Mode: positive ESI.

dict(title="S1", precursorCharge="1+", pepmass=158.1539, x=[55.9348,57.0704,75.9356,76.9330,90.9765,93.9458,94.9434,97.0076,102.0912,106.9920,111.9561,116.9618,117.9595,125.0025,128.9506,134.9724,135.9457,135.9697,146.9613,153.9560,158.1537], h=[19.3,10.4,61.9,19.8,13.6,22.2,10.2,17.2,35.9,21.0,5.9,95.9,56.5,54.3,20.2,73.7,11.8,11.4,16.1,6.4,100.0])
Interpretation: Ion formula probably C9H20NO+. Some main peaks are unassigned, so the spectrum may be mixed. Elutes at 4.5 min.

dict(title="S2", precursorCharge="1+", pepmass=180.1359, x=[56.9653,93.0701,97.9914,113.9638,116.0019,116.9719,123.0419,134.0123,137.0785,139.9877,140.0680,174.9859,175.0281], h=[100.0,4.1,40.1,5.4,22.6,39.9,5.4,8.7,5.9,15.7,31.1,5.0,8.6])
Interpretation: Ion formula C9H19NNaO+; adduct and structure open. Another ion of the same compound would help confirm this. Some main peaks are unassigned, so the spectrum may be mixed. Elutes at 4.6 min.

dict(title="S3", precursorCharge="1+", pepmass=215.0830, x=[57.0704,60.9393,84.9594,91.0540,95.0491,141.0002,147.0546,157.0258,158.9282,159.0207,176.9385,204.9330], h=[42.6,5.2,15.8,8.7,33.0,8.9,5.7,11.0,15.8,100.0,15.2,7.4], assignment=["C4H9+","","","C7H7+","","","","","","C6H8O3P+","",""])
Interpretation: Ion formula probably C10H16O3P+. The call may need more than this one scan. Estimated probability 0.68. Elutes at 4.7 min.
Candidates for C10H15O3P [M+H]+, with the chance of each: tert-butyl(phenoxy)phosphinic acid, CC(C)(C)P(=O)(O)Oc1ccccc1: 0.10; (2-tert-butylphenyl) dihydrogen phosphite, CC(C)(C)c1ccccc1OP(O)O: 0.03; something else: 0.87

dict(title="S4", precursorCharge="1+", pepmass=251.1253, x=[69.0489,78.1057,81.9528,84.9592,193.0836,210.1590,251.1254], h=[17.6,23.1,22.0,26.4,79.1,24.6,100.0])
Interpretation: Ion formula probably C12H20NaO4+. Elutes at 4.8 min.

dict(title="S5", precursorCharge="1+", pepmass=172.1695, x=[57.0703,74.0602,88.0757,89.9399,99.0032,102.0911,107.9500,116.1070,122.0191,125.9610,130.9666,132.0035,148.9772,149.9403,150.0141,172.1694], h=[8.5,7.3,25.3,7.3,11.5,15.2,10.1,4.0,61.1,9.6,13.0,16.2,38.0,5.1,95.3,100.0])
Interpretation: Ion C10H22NO+, likely [M+H]+ of C10H21NO; structure open. Some main peaks are unassigned, so the spectrum may be mixed. Elutes at 5.1 min.

dict(title="S6", precursorCharge="1+", pepmass=190.1258, x=[57.0702,78.0011,86.0964,90.1132,112.9450,134.0633,149.0234,190.1257], h=[13.3,14.7,13.2,6.0,5.7,43.8,16.7,100.0], assignment=["C4H9+","CH4NOS+","C5H12N+","","","C5H12NOS+","","C9H20NOS+ (precursor)"])
Interpretation: Ion C9H20NOS+, likely [M+H]+ of C9H19NOS; structure open. Estimated probability 0.86. Elutes at 5.1 min.

dict(title="S7", precursorCharge="1+", pepmass=242.2843, x=[51.9192,56.0367,57.0704,57.9730,71.0857,101.9538,102.1358,130.1593,169.9656,172.9527,242.2841], h=[5.2,5.7,19.1,4.8,21.1,5.5,6.2,5.7,6.0,5.9,100.0], assignment=["","","C4H9+","","C5H11+","","","C8H20N+","","","C16H36N+ (precursor)"])
Interpretation: Ion formula C16H36N+; adduct and structure open. Likely class: Organonitrogen compounds. This scan alone may not settle the call. Estimated probability 0.98. Elutes at 5.4 min.

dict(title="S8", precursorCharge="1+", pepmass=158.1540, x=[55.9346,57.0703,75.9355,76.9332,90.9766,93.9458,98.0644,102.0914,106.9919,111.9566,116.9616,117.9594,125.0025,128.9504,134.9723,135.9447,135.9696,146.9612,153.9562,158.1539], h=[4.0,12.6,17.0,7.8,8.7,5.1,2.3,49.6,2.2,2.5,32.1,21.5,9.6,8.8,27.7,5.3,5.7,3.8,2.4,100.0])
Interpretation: Ion C9H20NO+, likely [M+H]+ of C9H19NO; structure open. Elutes at 5.5 min.

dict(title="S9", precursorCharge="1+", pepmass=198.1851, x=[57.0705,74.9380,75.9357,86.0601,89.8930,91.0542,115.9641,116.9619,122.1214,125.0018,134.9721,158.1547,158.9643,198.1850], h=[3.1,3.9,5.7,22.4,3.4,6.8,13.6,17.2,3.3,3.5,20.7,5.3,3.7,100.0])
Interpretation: Ion C12H24NO+, likely [M+H]+ of C12H23NO; structure open. Elutes at 5.5 min.

dict(title="S10", precursorCharge="1+", pepmass=149.0596, x=[65.0389,67.9352,93.0698,99.0031,105.0335,107.0851,111.0440,121.0283,121.1017,122.0193,124.0155,126.9717,140.9514,144.9816,149.0598], h=[5.5,8.3,5.1,5.0,26.3,10.4,5.2,100.0,6.7,13.5,4.7,8.1,4.9,4.6,43.4], assignment=["C5H5+","","C7H9+","","C7H5O+","","C6H7O2+","C7H5O2+","","","","","","","C9H9O2+ (precursor)"])
Interpretation: Ion formula C9H9O2+; adduct and structure open. This scan alone may not settle the call. Estimated probability 0.98. Elutes at 5.6 min.
Candidates for C9H10O3 [M+H-H2O]+, with the chance of each: 4-ethoxybenzoic acid, CCOc1ccc(C(=O)O)cc1: 0.07; Ethyl salicylate, CCOC(=O)c1ccccc1O: 0.03; something else: 0.90

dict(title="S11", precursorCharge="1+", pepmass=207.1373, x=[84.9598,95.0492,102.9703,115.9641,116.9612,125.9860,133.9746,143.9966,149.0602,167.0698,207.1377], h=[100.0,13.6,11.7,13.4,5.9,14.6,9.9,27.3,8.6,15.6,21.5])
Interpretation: Ion formula probably C13H19O2+. This scan alone may not settle the call. Some main peaks are unassigned, so the spectrum may be mixed. Elutes at 5.6 min.

dict(title="S12", precursorCharge="1+", pepmass=190.1258, x=[50.9733,57.0703,78.0010,91.8669,114.8509,134.0639,135.1165,149.0235,190.1256], h=[5.3,18.7,12.8,11.7,6.6,34.2,13.4,16.0,100.0], assignment=["","C4H9+","CH4NOS+","","","C5H12NOS+","","","C9H20NOS+ (precursor)"])
Interpretation: Ion formula probably C9H20NOS+. The call may need more than this one scan. Estimated probability 0.84. Elutes at 5.6 min.

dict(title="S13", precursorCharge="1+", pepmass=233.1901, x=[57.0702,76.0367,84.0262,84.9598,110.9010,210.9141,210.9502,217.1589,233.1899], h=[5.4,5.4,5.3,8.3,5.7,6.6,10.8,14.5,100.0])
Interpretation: Ion formula probably C16H25O+. Elutes at 5.8 min.

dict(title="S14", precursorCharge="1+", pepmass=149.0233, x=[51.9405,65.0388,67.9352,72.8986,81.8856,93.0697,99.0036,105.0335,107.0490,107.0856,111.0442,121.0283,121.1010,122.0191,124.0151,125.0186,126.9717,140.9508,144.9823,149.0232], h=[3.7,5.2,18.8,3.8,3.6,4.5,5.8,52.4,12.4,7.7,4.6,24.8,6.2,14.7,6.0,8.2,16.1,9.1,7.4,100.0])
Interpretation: Ion formula C8H5O3+; adduct and structure open. Elutes at 5.9 min.

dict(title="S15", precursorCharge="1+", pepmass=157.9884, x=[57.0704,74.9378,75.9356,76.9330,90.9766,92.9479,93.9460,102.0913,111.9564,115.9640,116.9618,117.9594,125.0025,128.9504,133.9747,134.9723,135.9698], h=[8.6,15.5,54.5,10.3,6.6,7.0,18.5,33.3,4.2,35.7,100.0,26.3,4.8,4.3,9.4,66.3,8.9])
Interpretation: Reads as inorganic or metal-containing ion. Estimated probability 0.80. Elutes at 6.0 min.

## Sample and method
Acquired on: Q Exactive
Preparation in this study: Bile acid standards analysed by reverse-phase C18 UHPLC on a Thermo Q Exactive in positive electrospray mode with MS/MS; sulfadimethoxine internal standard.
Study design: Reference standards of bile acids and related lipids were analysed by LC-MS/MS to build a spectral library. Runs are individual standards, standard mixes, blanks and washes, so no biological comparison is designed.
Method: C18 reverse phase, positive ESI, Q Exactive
Run type: standard
Study: ONR Primary Bile acids
